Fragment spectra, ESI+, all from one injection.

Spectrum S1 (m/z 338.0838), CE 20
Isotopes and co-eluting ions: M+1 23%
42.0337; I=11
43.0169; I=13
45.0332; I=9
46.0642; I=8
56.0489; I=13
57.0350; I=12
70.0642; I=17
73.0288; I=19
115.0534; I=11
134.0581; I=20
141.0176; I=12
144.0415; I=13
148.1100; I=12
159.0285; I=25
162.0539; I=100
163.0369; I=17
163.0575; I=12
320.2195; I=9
Best ion formula, uncertain: C15H16NO8+. (p = 0.79). Retention 6.7 min.
Peaks:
  42.0337 = C2H4N+
  43.0169 = C2H3O+
  45.0332 = C2H5O+
  46.0642 = C2H8N+
  56.0489 = C3H6N+
  70.0642 = C4H8N+
  73.0288 = C3H5O2+
  115.0534 = C9H7+
  134.0581 = C8H8NO+
  141.0176 = C6H5O4+
  159.0285 = C6H7O5+
  162.0539 = C9H8NO2+
  163.0369 = C9H7O3+

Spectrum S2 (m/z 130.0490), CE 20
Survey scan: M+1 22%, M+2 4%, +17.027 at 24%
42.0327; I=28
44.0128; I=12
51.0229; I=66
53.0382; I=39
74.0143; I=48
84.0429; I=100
Small ions: 53.0382 C4H5+, 51.0229 C4H3+. Retention 6.8 min.

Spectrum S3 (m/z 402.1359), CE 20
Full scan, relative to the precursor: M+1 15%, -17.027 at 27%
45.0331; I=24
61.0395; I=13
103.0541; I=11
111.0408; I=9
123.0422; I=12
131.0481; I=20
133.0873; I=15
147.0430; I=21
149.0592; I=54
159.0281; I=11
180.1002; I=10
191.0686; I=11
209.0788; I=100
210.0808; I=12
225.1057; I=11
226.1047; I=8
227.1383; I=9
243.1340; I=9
Best ion formula, uncertain: C17H24NO10+. (p = 0.57). Retention 6.7 min.
Peaks:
  45.0331 = C2H5O+
  103.0541 = C8H7+
  123.0422 = C7H7O2+
  131.0481 = C9H7O+
  147.0430 = C9H7O2+
  149.0592 = C9H9O2+
  159.0281 = C6H7O5+
  180.1002 = C10H14NO2+
  191.0686 = C11H11O3+
  209.0788 = C11H13O4+

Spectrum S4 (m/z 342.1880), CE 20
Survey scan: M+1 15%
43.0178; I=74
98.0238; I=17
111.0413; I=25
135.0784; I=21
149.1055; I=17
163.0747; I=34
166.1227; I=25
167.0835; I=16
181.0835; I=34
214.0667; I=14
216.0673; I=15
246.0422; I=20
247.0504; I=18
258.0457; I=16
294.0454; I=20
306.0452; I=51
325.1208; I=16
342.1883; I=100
Small ions: 43.0178 C2H3O+. Retention 6.8 min.

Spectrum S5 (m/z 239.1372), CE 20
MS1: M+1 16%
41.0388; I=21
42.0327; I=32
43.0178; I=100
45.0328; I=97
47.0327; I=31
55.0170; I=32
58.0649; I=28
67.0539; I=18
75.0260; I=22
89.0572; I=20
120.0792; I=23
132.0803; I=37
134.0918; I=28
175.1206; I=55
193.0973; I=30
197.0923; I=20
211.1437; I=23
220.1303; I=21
Losses from the precursor: CO to 211.1437, C2H6O to 193.0973. Small ions: 132.0803 C9H10N+, 67.0539 C5H7+, 58.0649 C3H8N+, 55.0170 C3H3O+, 45.0328 C2H5O+, 43.0178 C2H3O+. Retention 6.7 min.

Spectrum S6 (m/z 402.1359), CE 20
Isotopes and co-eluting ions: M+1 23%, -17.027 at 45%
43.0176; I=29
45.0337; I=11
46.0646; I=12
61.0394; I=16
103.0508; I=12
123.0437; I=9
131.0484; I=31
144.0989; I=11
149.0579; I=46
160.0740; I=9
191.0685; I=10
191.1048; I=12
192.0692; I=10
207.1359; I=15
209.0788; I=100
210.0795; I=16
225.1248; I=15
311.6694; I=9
Best ion formula, uncertain: C17H24NO10+. (p = 0.57). Retention 6.7 min.
Peaks:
  43.0176 = C2H3O+
  45.0337 = C2H5O+
  123.0437 = C7H7O2+
  131.0484 = C9H7O+
  149.0579 = C9H9O2+
  160.0740 = C10H10NO+
  191.0685 = C11H11O3+
  191.1048 = C12H15O2+
  207.1359 = C13H19O2+
  209.0788 = C11H13O4+
  225.1248 = C16H17O+

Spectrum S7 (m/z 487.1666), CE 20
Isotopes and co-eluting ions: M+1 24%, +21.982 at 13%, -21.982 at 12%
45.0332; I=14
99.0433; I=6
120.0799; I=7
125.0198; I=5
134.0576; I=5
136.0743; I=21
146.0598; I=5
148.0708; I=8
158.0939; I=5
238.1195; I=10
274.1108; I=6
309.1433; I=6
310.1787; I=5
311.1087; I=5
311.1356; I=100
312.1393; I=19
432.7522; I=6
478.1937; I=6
Small ions: 136.0743 C8H10NO+, 120.0799 C8H10N+, 99.0433 C5H7O2+, 45.0332 C2H5O+. Retention 6.7 min.

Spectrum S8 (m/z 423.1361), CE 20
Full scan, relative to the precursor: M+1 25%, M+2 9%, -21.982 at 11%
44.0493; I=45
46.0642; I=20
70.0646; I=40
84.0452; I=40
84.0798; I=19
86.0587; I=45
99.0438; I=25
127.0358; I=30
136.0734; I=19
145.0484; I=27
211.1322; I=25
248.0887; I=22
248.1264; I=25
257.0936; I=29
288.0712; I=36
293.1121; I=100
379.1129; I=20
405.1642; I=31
Ion formula C19H23N2O9+; adduct and structure open. Another ion of the same compound would help confirm this. (p = 0.96). Retention 6.7 min.
Peaks:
  44.0493 = C2H6N+
  46.0642 = C2H8N+
  70.0646 = C4H8N+
  84.0798 = C5H10N+
  86.0587 = C4H8NO+
  99.0438 = C5H7O2+
  145.0484 = C6H9O4+
  211.1322 = C12H19O3+
  248.1264 = C14H18NO3+
  288.0712 = C14H12N2O5+•

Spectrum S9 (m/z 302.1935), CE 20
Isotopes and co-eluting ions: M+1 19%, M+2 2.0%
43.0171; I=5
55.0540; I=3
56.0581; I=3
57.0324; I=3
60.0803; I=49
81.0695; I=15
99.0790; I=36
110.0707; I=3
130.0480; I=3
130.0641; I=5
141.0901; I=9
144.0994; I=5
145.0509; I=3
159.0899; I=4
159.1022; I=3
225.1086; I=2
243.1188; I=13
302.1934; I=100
Best ion formula, uncertain: C15H28NO5+. (p = 0.69). Retention 6.7 min.
Peaks:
  43.0171 = C2H3O+
  55.0540 = C4H7+
  57.0324 = C3H5O+
  60.0803 = C3H10N+
  81.0695 = C6H9+
  99.0790 = C6H11O+
  130.0480 = C5H8NO3+
  130.0641 = C9H8N+
  141.0901 = C8H13O2+
  302.1934 = precursor

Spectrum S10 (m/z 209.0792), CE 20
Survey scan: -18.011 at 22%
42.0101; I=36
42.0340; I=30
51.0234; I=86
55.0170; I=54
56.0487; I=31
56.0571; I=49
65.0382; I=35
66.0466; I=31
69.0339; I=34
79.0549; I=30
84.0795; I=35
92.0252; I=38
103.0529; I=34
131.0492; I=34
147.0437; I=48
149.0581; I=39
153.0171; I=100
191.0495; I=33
Losses from the precursor: C4H8 to 153.0171, C2H4O2 to 149.0581. Small ions: 65.0382 C5H5+, 56.0487 C3H6N+, 55.0170 C3H3O+, 42.0340 C2H4N+. Retention 6.7 min.

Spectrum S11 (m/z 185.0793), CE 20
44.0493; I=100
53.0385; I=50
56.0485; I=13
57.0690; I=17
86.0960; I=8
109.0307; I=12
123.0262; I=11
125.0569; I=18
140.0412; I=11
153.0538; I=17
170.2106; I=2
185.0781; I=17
Losses from the precursor: C5H8O4 to 53.0385. Small ions: 153.0538 C8H9O3+, 57.0690 C4H9+, 53.0385 C4H5+, 44.0493 C2H6N+. The spectrum may be mixed. Retention 6.8 min.

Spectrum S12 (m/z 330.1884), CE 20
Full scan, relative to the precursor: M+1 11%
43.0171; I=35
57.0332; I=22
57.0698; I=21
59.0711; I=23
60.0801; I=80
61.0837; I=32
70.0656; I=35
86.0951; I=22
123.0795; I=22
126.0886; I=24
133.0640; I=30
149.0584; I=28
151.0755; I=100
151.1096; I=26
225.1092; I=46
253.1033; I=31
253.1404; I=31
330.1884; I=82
Best ion formula, uncertain: C16H28NO6+. A better scan would help confirm this. Retention 6.7 min.

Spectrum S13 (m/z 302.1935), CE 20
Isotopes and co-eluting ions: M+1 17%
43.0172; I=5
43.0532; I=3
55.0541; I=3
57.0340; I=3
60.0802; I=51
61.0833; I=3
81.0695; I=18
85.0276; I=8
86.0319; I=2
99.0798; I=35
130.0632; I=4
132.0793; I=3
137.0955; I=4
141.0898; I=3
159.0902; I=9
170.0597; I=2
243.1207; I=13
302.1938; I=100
Ion C15H28NO5+, likely [M+H]+ of C15H27NO5; structure open. (p = 0.80). Retention 6.8 min.
Peaks:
  43.0172 = C2H3O+
  43.0532 = C3H7+
  55.0541 = C4H7+
  57.0340 = C3H5O+
  60.0802 = C3H10N+
  81.0695 = C6H9+
  85.0276 = C4H5O2+
  99.0798 = C6H11O+
  130.0632 = C9H8N+
  132.0793 = C9H10N+
  137.0955 = C9H13O+
  141.0898 = C8H13O2+
  243.1207 = C12H19O5+ (C3H9N lost)
  302.1938 = precursor

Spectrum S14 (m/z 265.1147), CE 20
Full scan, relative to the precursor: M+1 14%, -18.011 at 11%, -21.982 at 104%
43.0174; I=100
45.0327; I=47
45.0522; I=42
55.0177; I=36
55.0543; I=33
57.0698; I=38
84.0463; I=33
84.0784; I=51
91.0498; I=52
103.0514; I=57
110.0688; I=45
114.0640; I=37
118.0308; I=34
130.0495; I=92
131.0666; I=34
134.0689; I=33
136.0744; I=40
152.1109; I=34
Best ion formula, uncertain: C13H17N2O4+. A better scan would help confirm this. Retention 6.7 min.

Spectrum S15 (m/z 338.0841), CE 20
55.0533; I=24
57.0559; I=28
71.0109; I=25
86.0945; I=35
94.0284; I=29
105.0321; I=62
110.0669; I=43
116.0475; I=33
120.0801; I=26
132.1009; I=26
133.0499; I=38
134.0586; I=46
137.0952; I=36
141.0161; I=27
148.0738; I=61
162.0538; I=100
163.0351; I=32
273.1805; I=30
Best ion formula, uncertain: C15H16NO8+. A better scan would help confirm this. Retention 6.7 min.

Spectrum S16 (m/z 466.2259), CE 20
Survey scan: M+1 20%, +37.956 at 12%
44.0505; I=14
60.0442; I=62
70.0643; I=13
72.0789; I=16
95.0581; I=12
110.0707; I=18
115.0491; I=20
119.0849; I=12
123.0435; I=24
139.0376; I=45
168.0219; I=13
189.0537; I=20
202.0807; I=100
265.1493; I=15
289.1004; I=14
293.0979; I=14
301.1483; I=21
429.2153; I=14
Small ions: 139.0376 C7H7O3+, 123.0435 C7H7O2+, 119.0849 C9H11+, 115.0491 C4H7N2O2+, 110.0707 C5H8N3+, 70.0643 C4H8N+, 60.0442 C2H6NO+. Retention 6.7 min.

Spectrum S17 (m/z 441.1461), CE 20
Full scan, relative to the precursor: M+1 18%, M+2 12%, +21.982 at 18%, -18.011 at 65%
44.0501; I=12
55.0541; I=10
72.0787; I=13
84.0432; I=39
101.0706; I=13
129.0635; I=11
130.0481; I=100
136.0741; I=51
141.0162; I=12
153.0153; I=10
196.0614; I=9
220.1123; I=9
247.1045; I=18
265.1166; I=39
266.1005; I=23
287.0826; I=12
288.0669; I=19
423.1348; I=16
Ion C19H25N2O10+, likely [M+H]+ of C19H24N2O10; structure open. Likely class: Carboxylic acids and derivatives. (p = 0.90). Retention 6.7 min.
Peaks:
  44.0501 = C2H6N+
  55.0541 = C4H7+
  84.0432 = C4H6NO+
  101.0706 = C4H9N2O+
  130.0481 = C5H8NO3+
  136.0741 = C8H10NO+
  265.1166 = C13H17N2O4+
  266.1005 = C13H16NO5+
Candidates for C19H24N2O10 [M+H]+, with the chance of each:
  NC(=O)CCC(NC(=O)Cc1ccccc1)C(=O)OC1OC(C(=O)O)C(O)C(O)C1O (in silico) (0.13)
  not listed (0.87)

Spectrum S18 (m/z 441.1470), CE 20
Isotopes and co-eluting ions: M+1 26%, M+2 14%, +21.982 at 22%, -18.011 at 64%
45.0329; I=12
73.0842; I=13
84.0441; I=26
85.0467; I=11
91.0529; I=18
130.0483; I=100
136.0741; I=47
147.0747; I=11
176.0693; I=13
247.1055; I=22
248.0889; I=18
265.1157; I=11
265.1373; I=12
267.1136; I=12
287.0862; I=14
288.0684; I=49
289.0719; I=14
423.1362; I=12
Ion C19H25N2O10+, likely [M+H]+ of C19H24N2O10; structure open. Likely class: Carboxylic acids and derivatives. A better scan would help confirm this. (p = 0.91). Retention 6.7 min.
Peaks:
  45.0329 = C2H5O+
  84.0441 = C4H6NO+
  91.0529 = C7H7+
  130.0483 = C5H8NO3+
  136.0741 = C8H10NO+
  147.0747 = C5H11N2O3+
  176.0693 = C10H10NO2+
  247.1055 = C13H15N2O3+
  265.1157 = C13H17N2O4+
  287.0862 = C11H15N2O7+
  288.0684 = C11H14NO8+
  423.1362 = C19H23N2O9+ (H2O lost)
Candidates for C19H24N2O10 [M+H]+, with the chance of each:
  NC(=O)CCC(NC(=O)Cc1ccccc1)C(=O)OC1OC(C(=O)O)C(O)C(O)C1O (in silico) (0.12)
  not listed (0.88)

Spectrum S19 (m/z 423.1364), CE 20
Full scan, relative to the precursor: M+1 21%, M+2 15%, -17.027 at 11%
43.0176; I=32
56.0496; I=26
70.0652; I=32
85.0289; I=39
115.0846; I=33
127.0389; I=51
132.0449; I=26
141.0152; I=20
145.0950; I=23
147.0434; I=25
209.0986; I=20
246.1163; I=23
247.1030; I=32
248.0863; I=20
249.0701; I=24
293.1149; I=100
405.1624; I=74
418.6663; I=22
Best ion formula, uncertain: C19H23N2O9+. Another ion of the same compound would help confirm this. Retention 6.7 min.

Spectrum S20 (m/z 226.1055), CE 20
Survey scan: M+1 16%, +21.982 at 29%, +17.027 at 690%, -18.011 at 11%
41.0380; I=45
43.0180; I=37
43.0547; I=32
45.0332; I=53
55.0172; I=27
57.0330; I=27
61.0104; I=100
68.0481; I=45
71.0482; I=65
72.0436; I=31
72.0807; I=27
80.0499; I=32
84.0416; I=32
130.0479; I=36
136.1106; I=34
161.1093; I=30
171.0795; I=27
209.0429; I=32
Ion formula C11H16NO4+; adduct and structure open. A better scan would help confirm this. Retention 6.8 min.

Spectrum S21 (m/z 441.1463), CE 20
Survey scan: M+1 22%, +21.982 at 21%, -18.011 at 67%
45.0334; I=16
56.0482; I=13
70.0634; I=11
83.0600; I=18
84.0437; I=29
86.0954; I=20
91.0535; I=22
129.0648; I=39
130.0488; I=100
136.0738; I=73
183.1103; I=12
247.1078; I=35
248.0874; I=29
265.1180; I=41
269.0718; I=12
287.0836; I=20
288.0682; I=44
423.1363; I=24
Best ion formula, uncertain: C19H25N2O10+. Likely class: Carboxylic acids and derivatives. (p = 0.57). Retention 6.7 min.
Peaks:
  45.0334 = C2H5O+
  56.0482 = C3H6N+
  83.0600 = C4H7N2+
  84.0437 = C4H6NO+
  86.0954 = C5H12N+
  91.0535 = C7H7+
  129.0648 = C5H9N2O2+
  130.0488 = C5H8NO3+
  136.0738 = C8H10NO+
  423.1363 = C19H23N2O9+ (H2O lost)

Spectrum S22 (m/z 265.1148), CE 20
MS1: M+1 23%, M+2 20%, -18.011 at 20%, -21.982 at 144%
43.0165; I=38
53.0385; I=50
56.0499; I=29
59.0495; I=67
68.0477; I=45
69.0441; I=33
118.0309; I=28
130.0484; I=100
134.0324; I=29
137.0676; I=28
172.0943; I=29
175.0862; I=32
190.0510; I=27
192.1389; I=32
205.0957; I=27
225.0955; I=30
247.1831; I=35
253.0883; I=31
Best ion formula, uncertain: C13H17N2O4+. A better scan would help confirm this. Retention 6.7 min.

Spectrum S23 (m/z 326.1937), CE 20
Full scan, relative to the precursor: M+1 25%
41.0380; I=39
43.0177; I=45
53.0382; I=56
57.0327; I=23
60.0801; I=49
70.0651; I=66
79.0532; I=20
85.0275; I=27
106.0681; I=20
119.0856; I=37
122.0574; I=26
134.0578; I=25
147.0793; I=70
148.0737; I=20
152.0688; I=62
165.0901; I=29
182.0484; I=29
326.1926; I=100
Best ion formula, uncertain: C17H28NO5+. This spectrum alone may not be enough to confirm it. (p = 0.58). Retention 6.7 min.
Peaks:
  41.0380 = C3H5+
  43.0177 = C2H3O+
  53.0382 = C4H5+
  57.0327 = C3H5O+
  60.0801 = C3H10N+
  70.0651 = C4H8N+
  79.0532 = C6H7+
  85.0275 = C4H5O2+
  119.0856 = C9H11+
  147.0793 = C10H11O+
  148.0737 = C9H10NO+
  152.0688 = C8H10NO2+
  165.0901 = C10H13O2+
  326.1926 = precursor

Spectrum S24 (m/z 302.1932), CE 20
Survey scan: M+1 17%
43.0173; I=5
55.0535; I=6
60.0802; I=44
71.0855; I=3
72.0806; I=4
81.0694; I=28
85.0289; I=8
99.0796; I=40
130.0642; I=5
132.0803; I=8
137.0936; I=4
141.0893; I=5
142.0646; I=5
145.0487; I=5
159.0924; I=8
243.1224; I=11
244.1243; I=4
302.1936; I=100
Ion C15H28NO5+, likely [M+H]+ of C15H27NO5; structure open. (p = 0.78). Retention 6.7 min.
Peaks:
  43.0173 = C2H3O+
  55.0535 = C4H7+
  60.0802 = C3H10N+
  71.0855 = C5H11+
  72.0806 = C4H10N+
  81.0694 = C6H9+
  99.0796 = C6H11O+
  130.0642 = C9H8N+
  132.0803 = C9H10N+
  141.0893 = C8H13O2+
  142.0646 = C10H8N+
  145.0487 = C6H9O4+
  302.1936 = precursor

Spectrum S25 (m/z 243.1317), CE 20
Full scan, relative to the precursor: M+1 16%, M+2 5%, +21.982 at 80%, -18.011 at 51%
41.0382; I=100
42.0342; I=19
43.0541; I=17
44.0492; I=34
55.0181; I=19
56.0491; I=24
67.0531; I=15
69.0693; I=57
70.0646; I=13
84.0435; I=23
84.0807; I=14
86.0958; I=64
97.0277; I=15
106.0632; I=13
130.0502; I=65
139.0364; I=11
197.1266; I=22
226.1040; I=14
Ion C11H19N2O4+, likely [M+H]+ of C11H18N2O4; structure open. (p = 0.83). Retention 6.7 min.
Peaks:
  41.0382 = C3H5+
  42.0342 = C2H4N+
  43.0541 = C3H7+
  44.0492 = C2H6N+
  55.0181 = C3H3O+
  56.0491 = C3H6N+
  67.0531 = C5H7+
  69.0693 = C5H9+
  70.0646 = C4H8N+
  84.0435 = C4H6NO+
  84.0807 = C5H10N+
  86.0958 = C5H12N+
  97.0277 = C5H5O2+
  197.1266 = C10H17N2O2+ (CH2O2 lost)

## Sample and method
Species: Homo sapiens
Acquired on: Bruker TIMS tof MS
Extract: FASP residue (concentrate)
Material: urine
Sample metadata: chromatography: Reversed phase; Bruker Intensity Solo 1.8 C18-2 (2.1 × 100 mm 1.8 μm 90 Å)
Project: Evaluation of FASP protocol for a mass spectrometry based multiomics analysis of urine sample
